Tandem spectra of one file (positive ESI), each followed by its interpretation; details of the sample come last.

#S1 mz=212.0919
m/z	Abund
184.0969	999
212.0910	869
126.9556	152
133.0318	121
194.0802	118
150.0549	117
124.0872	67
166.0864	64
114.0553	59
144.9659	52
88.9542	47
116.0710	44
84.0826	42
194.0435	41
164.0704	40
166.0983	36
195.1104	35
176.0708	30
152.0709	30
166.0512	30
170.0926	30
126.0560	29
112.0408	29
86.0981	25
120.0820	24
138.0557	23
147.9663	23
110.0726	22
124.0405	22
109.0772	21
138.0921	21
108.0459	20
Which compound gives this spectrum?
Tentative composition C10H14NO4+. This ion alone may not settle the call. (p = 0.86). Retention 0.4 min.
Peaks: m/z 114.0553 C5H8NO2+ loss of C5H6O2; m/z 116.0710 C5H10NO2+ loss of C5H4O2; m/z 150.0549 C8H8NO2+ loss of C2H6O2; m/z 164.0704 C9H10NO2+ loss of CH4O2; m/z 166.0864 C9H12NO2+ loss of CH2O2; m/z 184.0969 C9H14NO3+ loss of CO; m/z 212.0910 precursor

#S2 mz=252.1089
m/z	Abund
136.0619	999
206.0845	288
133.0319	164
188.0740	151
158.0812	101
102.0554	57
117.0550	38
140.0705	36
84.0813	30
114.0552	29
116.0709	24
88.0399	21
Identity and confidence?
Tentatively Deoxyadenosine, Nc1ncnc2c1ncn2C1CC(O)C(CO)O1 (C10H13N5O3, [M+H]+). Class: Purine nucleosides. (p = 0.52). Retention 0.4 min.
Peaks: m/z 102.0554 C4H8NO2+; m/z 136.0619 C5H6N5+; m/z 158.0812 C7H12NO3+ loss of C3H2N4
Possible structures for C10H13N5O3 [M+H]+ (probability): 0.52 Deoxyadenosine, Nc1ncnc2c1ncn2C1CC(O)C(CO)O1; 0.48 none of these

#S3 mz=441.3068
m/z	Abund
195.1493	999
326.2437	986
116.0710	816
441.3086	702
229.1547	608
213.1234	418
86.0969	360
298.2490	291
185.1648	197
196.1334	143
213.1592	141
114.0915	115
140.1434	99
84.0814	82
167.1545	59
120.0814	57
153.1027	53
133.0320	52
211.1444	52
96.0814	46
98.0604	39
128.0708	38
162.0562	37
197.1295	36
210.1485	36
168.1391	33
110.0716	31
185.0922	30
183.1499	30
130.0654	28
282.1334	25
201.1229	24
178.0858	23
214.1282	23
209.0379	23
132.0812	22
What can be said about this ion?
Ion C22H41N4O5+, likely [M+H]+ of C22H40N4O5; structure open. (p = 0.75). Retention 0.4 min.
Peaks: m/z 84.0814 C5H10N+; m/z 86.0969 C5H12N+; m/z 96.0814 C6H10N+; m/z 114.0915 C6H12NO+; m/z 116.0710 C5H10NO2+; m/z 120.0814 C8H10N+; m/z 140.1434 C9H18N+; m/z 153.1027 C8H13N2O+; m/z 167.1545 C10H19N2+; m/z 185.1648 C10H21N2O+; m/z 195.1493 C11H19N2O+; m/z 196.1334 C11H18NO2+; m/z 211.1444 C11H19N2O2+; m/z 213.1234 C10H17N2O3+; m/z 213.1592 C11H21N2O2+; m/z 229.1547 C11H21N2O3+; m/z 298.2490 C16H32N3O2+; m/z 326.2437 C17H32N3O3+; m/z 441.3086 precursor

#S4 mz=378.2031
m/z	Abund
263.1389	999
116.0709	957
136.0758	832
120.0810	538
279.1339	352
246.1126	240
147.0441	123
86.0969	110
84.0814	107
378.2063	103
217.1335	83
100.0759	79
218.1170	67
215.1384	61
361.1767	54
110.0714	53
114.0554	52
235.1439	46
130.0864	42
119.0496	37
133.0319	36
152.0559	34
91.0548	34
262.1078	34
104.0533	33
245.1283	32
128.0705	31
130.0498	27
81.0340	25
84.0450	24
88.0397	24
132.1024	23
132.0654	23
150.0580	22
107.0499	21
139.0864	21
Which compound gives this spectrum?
Tentatively Val-Tyr-Pro, CC(C)C(N)C(=O)NC(Cc1ccc(O)cc1)C(=O)N1CCCC1C(=O)O or a related isomer (C19H27N3O5, [M+H]+). Class: Carboxylic acids and derivatives. (p = 0.52). Retention 0.4 min.
Peaks: m/z 84.0814 C5H10N+; m/z 86.0969 C5H12N+; m/z 100.0759 C5H10NO+; m/z 110.0714 C5H8N3+; m/z 114.0554 C5H8NO2+; m/z 116.0709 C5H10NO2+; m/z 120.0810 C8H10N+; m/z 130.0864 C6H12NO2+; m/z 136.0758 C8H10NO+; m/z 147.0441 C9H7O2+; m/z 215.1384 C10H19N2O3+; m/z 217.1335 C13H17N2O+; m/z 218.1170 C13H16NO2+; m/z 235.1439 C13H19N2O2+; m/z 246.1126 C14H16NO3+; m/z 263.1389 C14H19N2O3+; m/z 279.1339 C14H19N2O4+ loss of C5H9NO; m/z 361.1767 C19H25N2O5+ loss of NH3; m/z 378.2063 precursor
Possible structures for C19H27N3O5 [M+H]+ (probability): 0.13 Val-Tyr-Pro, CC(C)C(N)C(=O)NC(Cc1ccc(O)cc1)C(=O)N1CCCC1C(=O)O; 0.11 NCCCCC(=O)NC(Cc1ccc(O)cc1)C(=O)N1CCCC1C(=O)O (in silico); 0.07 Tyr-Val-Pro, CC(C)C(NC(=O)C(N)Cc1ccc(O)cc1)C(=O)N1CCCC1C(=O)O; 0.69 none of these

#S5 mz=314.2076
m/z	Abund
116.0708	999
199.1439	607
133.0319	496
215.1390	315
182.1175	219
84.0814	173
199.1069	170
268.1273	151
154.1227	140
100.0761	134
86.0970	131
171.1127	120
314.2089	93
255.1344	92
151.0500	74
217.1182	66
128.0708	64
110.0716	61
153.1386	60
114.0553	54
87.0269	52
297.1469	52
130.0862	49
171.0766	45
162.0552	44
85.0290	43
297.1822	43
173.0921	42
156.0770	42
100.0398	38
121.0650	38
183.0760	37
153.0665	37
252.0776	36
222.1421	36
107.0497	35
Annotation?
Fragments with one fitting formula: 171.1127 C8H15N2O2+, 154.1227 C9H16NO+, 153.1386 C9H17N2+, 128.0708 C6H10NO2+, 116.0708 C5H10NO2+, 114.0553 C5H8NO2+, 110.0716 C5H8N3+, 100.0761 C5H10NO+, 86.0970 C5H12N+. No confident formula. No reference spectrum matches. Retention 0.4 min.

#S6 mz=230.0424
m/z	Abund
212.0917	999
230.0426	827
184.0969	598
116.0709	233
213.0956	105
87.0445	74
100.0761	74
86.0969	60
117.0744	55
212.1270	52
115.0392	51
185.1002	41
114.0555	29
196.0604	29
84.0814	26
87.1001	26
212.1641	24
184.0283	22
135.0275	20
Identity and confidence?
Tentative composition C10H9NNaO4+. This ion alone may not settle the call. Much of the strong signal is not assigned to this ion. Retention 0.4 min.

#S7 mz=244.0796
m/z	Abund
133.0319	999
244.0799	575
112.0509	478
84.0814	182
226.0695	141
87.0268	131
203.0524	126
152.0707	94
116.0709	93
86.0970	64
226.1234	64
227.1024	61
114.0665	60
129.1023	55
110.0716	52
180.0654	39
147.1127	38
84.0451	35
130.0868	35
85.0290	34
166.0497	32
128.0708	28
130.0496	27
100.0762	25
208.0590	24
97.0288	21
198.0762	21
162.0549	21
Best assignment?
Tentative composition C8H15NNaO6+. This scan alone may not settle the call. Retention 0.3 min.

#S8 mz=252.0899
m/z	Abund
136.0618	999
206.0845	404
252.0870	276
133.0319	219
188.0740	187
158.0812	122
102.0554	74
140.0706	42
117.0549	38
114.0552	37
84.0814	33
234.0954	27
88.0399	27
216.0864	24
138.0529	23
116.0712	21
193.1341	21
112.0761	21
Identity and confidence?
Ion C9H18NO5S+, likely [M+H]+ of C9H17NO5S; structure open. Retention 0.4 min.

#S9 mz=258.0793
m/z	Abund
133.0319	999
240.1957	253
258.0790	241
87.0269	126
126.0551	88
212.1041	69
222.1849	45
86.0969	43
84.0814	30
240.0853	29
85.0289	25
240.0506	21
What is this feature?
Formula candidates: C11H16NO4S+, score 0.74. Top candidate: [M+H]+ of C11H15NO4S. Under C11H16NO4S+: peaks explained: 133.0319 C5H9O2S+, 126.0551 C6H8NO2+, 87.0269 C4H7S+, 86.0969 C5H12N+. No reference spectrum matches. Retention 0.4 min.

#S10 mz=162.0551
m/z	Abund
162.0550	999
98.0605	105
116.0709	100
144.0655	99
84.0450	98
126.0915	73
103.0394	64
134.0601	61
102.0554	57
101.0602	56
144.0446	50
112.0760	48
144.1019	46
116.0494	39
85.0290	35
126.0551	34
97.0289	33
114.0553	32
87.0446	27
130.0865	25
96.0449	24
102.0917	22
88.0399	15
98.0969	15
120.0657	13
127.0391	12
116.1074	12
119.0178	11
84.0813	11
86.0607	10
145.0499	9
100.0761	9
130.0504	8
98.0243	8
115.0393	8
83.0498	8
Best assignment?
Ion C9H8NO2+, likely [M+H]+ of C9H7NO2; structure open. Retention 0.3 min.

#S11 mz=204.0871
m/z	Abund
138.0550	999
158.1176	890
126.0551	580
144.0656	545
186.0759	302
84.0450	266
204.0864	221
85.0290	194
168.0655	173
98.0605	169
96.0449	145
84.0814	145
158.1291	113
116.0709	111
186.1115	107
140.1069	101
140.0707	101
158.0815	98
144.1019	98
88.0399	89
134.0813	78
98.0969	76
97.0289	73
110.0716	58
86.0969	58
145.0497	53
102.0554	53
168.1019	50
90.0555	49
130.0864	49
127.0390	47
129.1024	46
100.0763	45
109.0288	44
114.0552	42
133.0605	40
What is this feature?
Tentatively N-acetylglucosamine, CC(=O)NC1C(O)OC(CO)C(O)C1O or a related isomer (C8H15NO6, [M+H-H2O]+). This scan alone may not settle the call. (p = 0.63). Retention 0.3 min.
Peaks: m/z 84.0450 C4H6NO+; m/z 84.0814 C5H10N+; m/z 85.0290 C4H5O2+; m/z 86.0969 C5H12N+; m/z 88.0399 C3H6NO2+; m/z 90.0555 C3H8NO2+; m/z 96.0449 C5H6NO+; m/z 97.0289 C5H5O2+; m/z 98.0605 C5H8NO+; m/z 98.0969 C6H12N+; m/z 100.0763 C5H10NO+; m/z 102.0554 C4H8NO2+; m/z 109.0288 C6H5O2+ loss of C2H9NO3; m/z 114.0552 C5H8NO2+ loss of C3H6O3; m/z 116.0709 C5H10NO2+ loss of C3H4O3; m/z 126.0551 C6H8NO2+ loss of C2H6O3; m/z 127.0390 C6H7O3+ loss of C2H7NO2; m/z 130.0864 C6H12NO2+ loss of C2H2O3; m/z 134.0813 C5H12NO3+ loss of C3H2O2; m/z 138.0550 C7H8NO2+ loss of CH6O3; m/z 140.0707 C7H10NO2+ loss of CH2O2 + H2O; m/z 144.0656 C6H10NO3+ loss of C2H4O2; m/z 145.0497 C6H9O4+ loss of C2H5NO; m/z 158.0815 C7H12NO3+ loss of CH2O2; m/z 168.0655 C8H10NO3+ loss of 2 H2O; m/z 186.0759 C8H12NO4+ loss of H2O; m/z 204.0864 precursor
Possible structures for C8H15NO6 [M+H-H2O]+ (probability): 0.36 N-acetylglucosamine, CC(=O)NC1C(O)OC(CO)C(O)C1O; 0.04 N-Acetyl-D-Mannosamine, CC(=O)NC(C=O)C(O)C(O)C(O)CO; 0.03 CC(=O)NC1C(O)C(O)OC(CO)C1O; 0.57 none of these

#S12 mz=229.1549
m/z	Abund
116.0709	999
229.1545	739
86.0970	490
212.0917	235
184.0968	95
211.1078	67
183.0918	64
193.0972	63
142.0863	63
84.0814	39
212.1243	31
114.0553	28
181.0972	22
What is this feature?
Tentatively H-Ile-Pro-OH, CCC(C)C(N)C(=O)N1CCCC1C(=O)O or a related isomer (C11H20N2O3, [M+H]+). Class: Carboxylic acids and derivatives. (p = 0.52). Retention 0.3 min.
Peaks: m/z 86.0970 C5H12N+; m/z 116.0709 C5H10NO2+; m/z 142.0863 C7H12NO2+ loss of C4H9NO; m/z 184.0968 C9H14NO3+ loss of C2H7N; m/z 229.1545 precursor

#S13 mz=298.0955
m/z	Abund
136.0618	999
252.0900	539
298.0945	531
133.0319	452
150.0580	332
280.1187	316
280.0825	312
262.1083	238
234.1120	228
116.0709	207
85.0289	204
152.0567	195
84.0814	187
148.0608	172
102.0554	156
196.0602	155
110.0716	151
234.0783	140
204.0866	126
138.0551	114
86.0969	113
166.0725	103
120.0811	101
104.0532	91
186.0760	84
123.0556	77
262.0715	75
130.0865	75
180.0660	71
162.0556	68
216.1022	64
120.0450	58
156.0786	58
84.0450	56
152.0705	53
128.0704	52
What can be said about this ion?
Tentative composition C10H20NO7S+. (p = 0.67). Retention 0.4 min.
Peaks: m/z 84.0450 C4H6NO+; m/z 84.0814 C5H10N+; m/z 85.0289 C4H5O2+; m/z 86.0969 C5H12N+; m/z 102.0554 C4H8NO2+; m/z 104.0532 C4H10NS+; m/z 116.0709 C5H10NO2+; m/z 120.0450 C7H6NO+; m/z 120.0811 C8H10N+; m/z 128.0704 C6H10NO2+; m/z 130.0865 C6H12NO2+; m/z 133.0319 C5H9O2S+; m/z 138.0551 C7H8NO2+; m/z 148.0608 C5H10NO4+; m/z 150.0580 C5H12NO2S+; m/z 152.0705 C8H10NO2+; m/z 162.0556 C9H8NO2+; m/z 180.0660 C9H10NO3+; m/z 186.0760 C8H12NO4+; m/z 196.0602 C9H10NO4+; m/z 204.0866 C8H14NO5+ loss of C2H6O2S; m/z 252.0900 C9H18NO5S+ loss of CH2O2; m/z 298.0945 precursor
Possible structures for C10H19NO7S [M+H]+ (probability): 0.17 CSCCC(NC(=O)C(O)C(O)C(O)CO)C(=O)O (in silico); 0.83 none of these

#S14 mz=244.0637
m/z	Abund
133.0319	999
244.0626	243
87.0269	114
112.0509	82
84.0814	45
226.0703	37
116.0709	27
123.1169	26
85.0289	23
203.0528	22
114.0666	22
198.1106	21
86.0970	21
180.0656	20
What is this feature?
Formula candidates: C10H14NO4S+, score 0.69. Top candidate: [M+H]+ of C10H13NO4S. Under C10H14NO4S+: assigned ions: 133.0319 C5H9O2S+, 87.0269 C4H7S+, 84.0814 C5H10N+. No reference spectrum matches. Retention 0.4 min.

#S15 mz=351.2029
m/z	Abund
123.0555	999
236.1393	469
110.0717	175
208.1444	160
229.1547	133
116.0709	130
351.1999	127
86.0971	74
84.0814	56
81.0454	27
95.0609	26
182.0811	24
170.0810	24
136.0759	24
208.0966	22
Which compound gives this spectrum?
Ion C17H27N4O4+, likely [M+H]+ of C17H26N4O4; structure open. Class: Carboxylic acids and derivatives. (p = 0.78). Retention 0.4 min.
Peaks: m/z 84.0814 C5H10N+; m/z 86.0971 C5H12N+; m/z 110.0717 C5H8N3+; m/z 116.0709 C5H10NO2+; m/z 123.0555 C6H7N2O+; m/z 208.1444 C11H18N3O+; m/z 229.1547 C11H21N2O3+; m/z 236.1393 C12H18N3O2+; m/z 351.1999 precursor

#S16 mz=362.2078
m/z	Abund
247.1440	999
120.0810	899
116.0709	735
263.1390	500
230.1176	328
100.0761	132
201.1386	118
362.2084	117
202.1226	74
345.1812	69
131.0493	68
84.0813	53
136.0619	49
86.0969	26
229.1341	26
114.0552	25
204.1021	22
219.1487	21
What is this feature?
Tentatively Val-Phe-Pro, CC(C)C(N)C(=O)NC(Cc1ccccc1)C(=O)N1CCCC1C(=O)O or a related isomer (C19H27N3O4, [M+H]+). Class: Carboxylic acids and derivatives. (p = 0.52). Retention 0.3 min.
Peaks: m/z 84.0813 C5H10N+; m/z 100.0761 C5H10NO+; m/z 116.0709 C5H10NO2+; m/z 120.0810 C8H10N+; m/z 131.0493 C9H7O+; m/z 201.1386 C13H17N2+; m/z 202.1226 C13H16NO+; m/z 230.1176 C14H16NO2+; m/z 247.1440 C14H19N2O2+; m/z 263.1390 C14H19N2O3+ loss of C5H9NO; m/z 345.1812 C19H25N2O4+ loss of NH3; m/z 362.2084 precursor

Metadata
Organism: Mus musculus
Instrument: Q Exactive
Time: day 33
Method: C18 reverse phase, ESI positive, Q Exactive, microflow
Health: healthy
Treatment: iron-deficient diet
Extract: methanol-water (4:1)
Material: feces
Study: 09182020 Mouse diet study microflow
Keywords: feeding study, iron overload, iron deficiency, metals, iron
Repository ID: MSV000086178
